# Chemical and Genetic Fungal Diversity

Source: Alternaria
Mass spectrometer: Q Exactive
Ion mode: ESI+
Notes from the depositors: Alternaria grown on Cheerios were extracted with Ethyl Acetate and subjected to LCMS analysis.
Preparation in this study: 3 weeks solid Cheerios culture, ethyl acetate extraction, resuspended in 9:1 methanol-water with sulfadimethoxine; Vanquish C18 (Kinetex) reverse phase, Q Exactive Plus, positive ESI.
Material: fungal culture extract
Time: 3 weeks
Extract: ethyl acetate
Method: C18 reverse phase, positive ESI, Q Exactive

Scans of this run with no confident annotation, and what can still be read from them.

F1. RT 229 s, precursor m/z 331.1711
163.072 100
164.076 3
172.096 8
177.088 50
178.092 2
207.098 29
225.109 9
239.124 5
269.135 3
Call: Best ion formula, uncertain: C12H23N6O5+. (p = 0.78).
Assigned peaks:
163.072: C6H7N6+
172.096: C8H14NO3+
177.088: C7H9N6+
225.109: C8H13N6O2+
239.124: C9H15N6O2+ (C3H8O3 lost)
Possible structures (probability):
0.08 COCN(COC)c1nc(NC=O)nc(N(COC)COC)n1 as [M+H]+
0.06 COCN(CO)c1nc(N(CO)COC)nc(N(CO)COC)n1 as [M+H-H2O]+
0.03 COCN(CO)c1nc(N(CO)CO)nc(N(COC)COC)n1 as [M+H-H2O]+
0.83 not listed

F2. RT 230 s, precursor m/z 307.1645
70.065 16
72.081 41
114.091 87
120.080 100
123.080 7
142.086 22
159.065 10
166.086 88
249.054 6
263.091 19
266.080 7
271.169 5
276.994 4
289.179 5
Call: Tentatively Acetyl-valyl-phenylalanine, CC(=O)NC(C(=O)NC(Cc1ccccc1)C(=O)O)C(C)C or a related isomer (C16H22N2O4, [M+H]+). Likely class: Carboxylic acids and derivatives. (p = 0.54).
Assigned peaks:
70.065: C4H8N+
72.081: C4H10N+
114.091: C6H12NO+
120.080: C8H10N+
123.080: C8H11O+
142.086: C7H12NO2+
159.065: C7H11O4+
166.086: C9H12NO2+
Possible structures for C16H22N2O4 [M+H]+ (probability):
0.54 Acetyl-valyl-phenylalanine, CC(=O)NC(C(=O)NC(Cc1ccccc1)C(=O)O)C(C)C
0.46 not listed

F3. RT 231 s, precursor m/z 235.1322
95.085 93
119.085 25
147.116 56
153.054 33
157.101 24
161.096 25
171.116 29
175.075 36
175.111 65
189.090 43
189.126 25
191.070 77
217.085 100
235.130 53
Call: C14H19O3+; most likely C14H18O3 as [M+H]+. No structure assigned. (p = 0.84).
Assigned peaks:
95.085: C7H11+
119.085: C9H11+
147.116: C11H15+ (C3H4O3 lost)
153.054: C8H9O3+ (C6H10 lost)
157.101: C12H13+ (C2H6O3 lost)
161.096: C11H13O+ (C3H6O2 lost)
171.116: C13H15+ (CH2O2 + H2O lost)
175.075: C11H11O2+ (C3H8O lost)
175.111: C12H15O+ (C2H4O2 lost)
189.090: C12H13O2+ (C2H6O lost)
189.126: C13H17O+ (CH2O2 lost)
191.070: C11H11O3+ (C3H8 lost)
235.130: C14H19O3+ (precursor)
Possible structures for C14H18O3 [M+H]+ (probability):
0.06 4-(6,6-dimethyl-2-bicyclo[3.1.1]hept-2-enyl)oxane-2,6-dione, CC1(C)C2CC=C(C3CC(=O)OC(=O)C3)C1C2
0.04 CC1CCC=C2CC3(CC21C)C(=O)COC3=O
0.03 CC1(C)C2CC=C(CC3CC(=O)OC3=O)C1C2
0.03 CC=CC=CC=C(C)C1OC(=O)CC(=O)C1C
0.84 not listed

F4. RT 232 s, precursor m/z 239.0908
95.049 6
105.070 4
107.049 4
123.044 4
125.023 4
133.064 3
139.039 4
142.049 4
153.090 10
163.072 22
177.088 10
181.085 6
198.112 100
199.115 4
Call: C12H15O5+; most likely C12H14O5 as [M+H]+. No structure assigned. Some main peaks are unassigned, so the spectrum may be mixed.

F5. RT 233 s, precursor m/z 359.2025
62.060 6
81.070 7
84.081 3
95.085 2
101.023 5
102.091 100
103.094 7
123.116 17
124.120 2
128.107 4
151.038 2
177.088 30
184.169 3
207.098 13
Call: Best ion formula, uncertain: C14H27N6O5+. (p = 0.90).
Assigned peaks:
62.060: C2H8NO+
81.070: C6H9+
101.023: C4H5O3+
102.091: C5H12NO+
123.116: C9H15+
177.088: C7H9N6+
Possible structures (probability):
0.30 COCN(CO)c1nc(N(COC)COC)nc(N(COC)COC)n1 as [M+H-H2O]+
0.03 C=CN(COC)c1nc(N(CO)CCO)nc(N(COC)COC)n1 as [M+H]+
0.67 not listed

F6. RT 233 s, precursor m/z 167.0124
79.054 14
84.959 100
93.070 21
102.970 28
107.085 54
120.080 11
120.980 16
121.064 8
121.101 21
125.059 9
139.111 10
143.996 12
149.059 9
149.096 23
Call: Reads as inorganic or metal-containing ion. A better scan would help confirm this. (p = 0.78)

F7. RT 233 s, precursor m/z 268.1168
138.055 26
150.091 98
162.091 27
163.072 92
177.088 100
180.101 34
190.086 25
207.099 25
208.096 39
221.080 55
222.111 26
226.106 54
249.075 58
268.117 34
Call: C13H18NO5+; most likely C13H17NO5 as [M+H]+. No structure assigned. A better scan would help confirm this. (p = 0.93).
Assigned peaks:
138.055: C7H8NO2+
150.091: C9H12NO+
162.091: C10H12NO+
180.101: C10H14NO2+ (C3H4O3 lost)
190.086: C11H12NO2+ (C2H6O3 lost)
208.096: C11H14NO3+ (C2H4O2 lost)
221.080: C12H13O4+ (CH5NO lost)
222.111: C12H16NO3+ (CH2O2 lost)
226.106: C11H16NO4+ (C2H2O lost)
268.117: C13H18NO5+ (precursor)
Possible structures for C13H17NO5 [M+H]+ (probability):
0.08 CC(=O)OCc1ccc(C=O)n1CCCCC(=O)O (in silico)
0.03 CC(=O)OCC(=O)c1cccn1CC(C)OC(C)=O
0.89 not listed

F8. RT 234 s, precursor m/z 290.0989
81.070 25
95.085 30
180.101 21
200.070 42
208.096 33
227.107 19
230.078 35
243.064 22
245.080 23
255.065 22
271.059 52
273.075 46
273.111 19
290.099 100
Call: Best ion formula, uncertain: C13H17NNaO5+. (p = 0.58).
Assigned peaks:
81.070: C6H9+
95.085: C7H11+
180.101: C10H14NO2+
200.070: C12H10NO2+ (CH7NaO3 lost)
208.096: C11H14NO3+ (C2H3NaO2 lost)
230.078: C11H13NNaO3+ (C2H4O2 lost)
290.099: C13H17NNaO5+ (precursor)

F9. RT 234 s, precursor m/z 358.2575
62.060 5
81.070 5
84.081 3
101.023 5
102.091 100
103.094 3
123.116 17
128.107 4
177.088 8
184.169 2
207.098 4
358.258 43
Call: Best ion formula, uncertain: C19H36NO5+. (p = 0.61).
Assigned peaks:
62.060: C2H8NO+
81.070: C6H9+
101.023: C4H5O3+
102.091: C5H12NO+
123.116: C9H15+
358.258: C19H36NO5+ (precursor)
Possible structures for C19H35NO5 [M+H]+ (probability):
0.12 CCCCOC(=O)CCC(=O)OC1CC(C)(C)N(CCO)C(C)(C)C1 (in silico)
0.88 not listed

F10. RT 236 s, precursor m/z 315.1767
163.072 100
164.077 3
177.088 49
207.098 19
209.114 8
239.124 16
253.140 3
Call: Best ion formula, uncertain: C12H23N6O4+. Another ion of the same compound would help confirm this. (p = 0.84).
Assigned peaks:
163.072: C6H7N6+
209.114: C8H13N6O+
239.124: C9H15N6O2+ (C3H8O2 lost)

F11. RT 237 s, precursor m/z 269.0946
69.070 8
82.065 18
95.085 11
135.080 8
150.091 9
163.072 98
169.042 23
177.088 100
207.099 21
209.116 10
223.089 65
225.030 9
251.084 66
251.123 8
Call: C12H17N2O3S+; most likely C12H16N2O3S as [M+H]+. No structure assigned. Some main peaks are unassigned, so the spectrum may be mixed.

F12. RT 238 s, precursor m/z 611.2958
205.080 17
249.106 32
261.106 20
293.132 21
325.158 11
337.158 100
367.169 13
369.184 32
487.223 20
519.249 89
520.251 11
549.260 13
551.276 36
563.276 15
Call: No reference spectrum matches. No confident formula. Mass differences fit C2H4O2 to 551.276.

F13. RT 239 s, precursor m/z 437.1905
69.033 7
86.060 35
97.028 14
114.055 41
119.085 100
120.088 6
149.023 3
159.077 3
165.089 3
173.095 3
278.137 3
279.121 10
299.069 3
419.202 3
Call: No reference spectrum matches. No confident formula. Small ions: 119.085 C9H11+, 114.055 C5H8NO2+, 97.028 C5H5O2+, 86.060 C4H8NO+, 69.033 C4H5O+.

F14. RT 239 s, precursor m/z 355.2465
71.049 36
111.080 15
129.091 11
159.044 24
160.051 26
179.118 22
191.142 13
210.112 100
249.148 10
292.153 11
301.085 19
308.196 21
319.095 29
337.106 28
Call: Best ion formula, uncertain: C20H35O5+. Another ion of the same compound would help confirm this.

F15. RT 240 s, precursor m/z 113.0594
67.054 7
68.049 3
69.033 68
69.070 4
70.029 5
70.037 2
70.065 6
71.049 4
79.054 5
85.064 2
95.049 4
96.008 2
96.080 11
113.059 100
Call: Tentatively (Hydroxyethyl)methacrylate, C=C(C)C(=O)OCCO (C6H10O3, [M+H-H2O]+). (p = 0.67).
Assigned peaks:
67.054: C5H7+ (CH2O2 lost)
69.033: C4H5O+ (C2H4O lost)
69.070: C5H9+ (CO2 lost)
71.049: C4H7O+ (C2H2O lost)
95.049: C6H7O+ (H2O lost)
113.059: C6H9O2+ (precursor)
Possible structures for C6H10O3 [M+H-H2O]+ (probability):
0.67 (Hydroxyethyl)methacrylate, C=C(C)C(=O)OCCO
0.33 not listed

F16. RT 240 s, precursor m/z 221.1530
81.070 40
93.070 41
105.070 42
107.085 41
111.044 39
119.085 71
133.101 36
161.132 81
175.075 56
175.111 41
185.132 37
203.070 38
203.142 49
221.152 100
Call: Best ion formula, uncertain: C14H21O2+. A better scan would help confirm this. (p = 0.88).
Assigned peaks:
81.070: C6H9+
93.070: C7H9+
105.070: C8H9+
107.085: C8H11+
111.044: C6H7O2+
119.085: C9H11+
133.101: C10H13+ (C4H8O2 lost)
161.132: C12H17+ (C2H4O2 lost)
175.111: C12H15O+ (C2H6O lost)
185.132: C14H17+ (2 H2O lost)
203.142: C14H19O+ (H2O lost)
221.152: C14H21O2+ (precursor)

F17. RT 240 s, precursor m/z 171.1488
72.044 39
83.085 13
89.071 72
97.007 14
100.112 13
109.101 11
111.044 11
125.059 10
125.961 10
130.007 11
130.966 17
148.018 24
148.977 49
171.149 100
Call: C9H19N2O+; most likely C9H18N2O as [M+H]+. No structure assigned.

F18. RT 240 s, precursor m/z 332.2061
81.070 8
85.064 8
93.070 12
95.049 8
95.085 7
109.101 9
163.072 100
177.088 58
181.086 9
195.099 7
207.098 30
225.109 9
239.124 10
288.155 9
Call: Best ion formula, uncertain: C16H30NO6+. A better scan would help confirm this. Some main peaks are unassigned, so the spectrum may be mixed.

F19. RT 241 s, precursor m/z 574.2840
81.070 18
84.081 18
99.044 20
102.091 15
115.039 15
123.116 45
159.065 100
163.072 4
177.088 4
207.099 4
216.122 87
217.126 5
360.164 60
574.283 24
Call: Best ion formula, uncertain: C27H44NO12+. (p = 0.78).
Assigned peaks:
81.070: C6H9+
84.081: C5H10N+
99.044: C5H7O2+
102.091: C5H12NO+
115.039: C5H7O3+
123.116: C9H15+
159.065: C7H11O4+
216.122: C10H18NO4+
360.164: C16H26NO8+
574.283: C27H44NO12+ (precursor)

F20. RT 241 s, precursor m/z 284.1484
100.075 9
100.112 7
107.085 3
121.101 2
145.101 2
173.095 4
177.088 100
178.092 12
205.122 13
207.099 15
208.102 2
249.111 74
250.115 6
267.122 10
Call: Ion formula C14H22NO5+; adduct and structure open. Some main peaks are unassigned, so the spectrum may be mixed.

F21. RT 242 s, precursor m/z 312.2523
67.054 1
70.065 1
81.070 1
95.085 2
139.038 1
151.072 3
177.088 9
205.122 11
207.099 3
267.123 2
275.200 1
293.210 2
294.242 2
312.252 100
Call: Best ion formula, uncertain: C18H34NO3+. A better scan would help confirm this.

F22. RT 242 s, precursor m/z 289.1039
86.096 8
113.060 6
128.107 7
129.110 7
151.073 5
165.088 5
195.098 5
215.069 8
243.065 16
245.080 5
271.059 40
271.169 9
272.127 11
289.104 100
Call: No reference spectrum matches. No confident formula. Small ions: 128.107 C7H14NO+, 113.060 C6H9O2+, 86.096 C5H12N+.

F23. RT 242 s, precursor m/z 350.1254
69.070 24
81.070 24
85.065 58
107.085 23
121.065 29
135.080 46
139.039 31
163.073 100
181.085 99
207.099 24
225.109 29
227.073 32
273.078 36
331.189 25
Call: C14H24NO7S+; most likely C14H20O7S as [M+NH4]+. No structure assigned. (p = 0.79).
Assigned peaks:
69.070: C5H9+
81.070: C6H9+
85.065: C5H9O+
107.085: C8H11+
121.065: C8H9O+
135.080: C9H11O+
139.039: C7H7O3+
181.085: C10H13O3+
227.073: C11H15O3S+
273.078: C12H17O5S+ (C2H7NO2 lost)

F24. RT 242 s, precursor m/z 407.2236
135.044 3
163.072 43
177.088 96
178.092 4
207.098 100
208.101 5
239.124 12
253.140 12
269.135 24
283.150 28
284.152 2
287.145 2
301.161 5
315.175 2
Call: C15H31N6O7+; most likely C15H30N6O7 as [M+H]+. No structure assigned. (p = 0.75).
Assigned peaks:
163.072: C6H7N6+
177.088: C7H9N6+
207.098: C8H11N6O+
301.161: C11H21N6O4+
Possible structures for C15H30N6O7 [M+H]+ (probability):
0.49 COCOCN(COC)c1nc(N(CO)COC)nc(N(COC)COC)n1
0.51 not listed

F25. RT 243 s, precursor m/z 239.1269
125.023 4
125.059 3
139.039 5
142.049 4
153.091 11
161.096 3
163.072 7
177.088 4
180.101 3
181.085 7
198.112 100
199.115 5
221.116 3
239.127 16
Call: C13H19O4+; most likely C13H18O4 as [M+H]+. No structure assigned. Some main peaks are unassigned, so the spectrum may be mixed.

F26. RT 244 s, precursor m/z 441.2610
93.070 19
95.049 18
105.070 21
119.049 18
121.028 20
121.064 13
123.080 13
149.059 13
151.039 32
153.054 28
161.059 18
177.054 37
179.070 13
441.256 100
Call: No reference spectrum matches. No confident formula. Small ions: 153.054 C8H9O3+, 123.080 C8H11O+, 121.064 C8H9O+, 105.070 C8H9+, 95.049 C6H7O+, 93.070 C7H9+.

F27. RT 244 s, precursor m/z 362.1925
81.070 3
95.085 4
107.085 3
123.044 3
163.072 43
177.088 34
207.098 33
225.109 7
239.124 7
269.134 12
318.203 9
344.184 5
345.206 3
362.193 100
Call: Best ion formula, uncertain: C18H29NNaO5+. Another ion of the same compound would help confirm this. (p = 0.82).
Assigned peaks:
81.070: C6H9+
95.085: C7H11+
107.085: C8H11+
123.044: C7H7O2+
163.072: C8H12NaO2+
177.088: C9H14NaO2+
207.098: C10H16NaO3+
225.109: C10H18NaO4+
239.124: C11H20NaO4+
269.134: C12H22NaO5+ (C6H7N lost)
318.203: C17H29NNaO3+ (CO2 lost)
362.193: C18H29NNaO5+ (precursor)

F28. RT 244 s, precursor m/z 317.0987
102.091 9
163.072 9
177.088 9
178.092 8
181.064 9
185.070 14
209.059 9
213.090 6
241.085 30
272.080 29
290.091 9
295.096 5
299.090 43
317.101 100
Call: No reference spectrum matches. No confident formula. Small ions: 102.091 C5H12NO+.

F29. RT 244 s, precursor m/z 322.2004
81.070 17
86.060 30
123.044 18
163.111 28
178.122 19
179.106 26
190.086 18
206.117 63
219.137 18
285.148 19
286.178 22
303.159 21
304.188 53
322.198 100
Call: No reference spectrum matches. No confident formula. Small ions: 163.111 C11H15O+, 123.044 C7H7O2+, 86.060 C4H8NO+, 81.070 C6H9+.
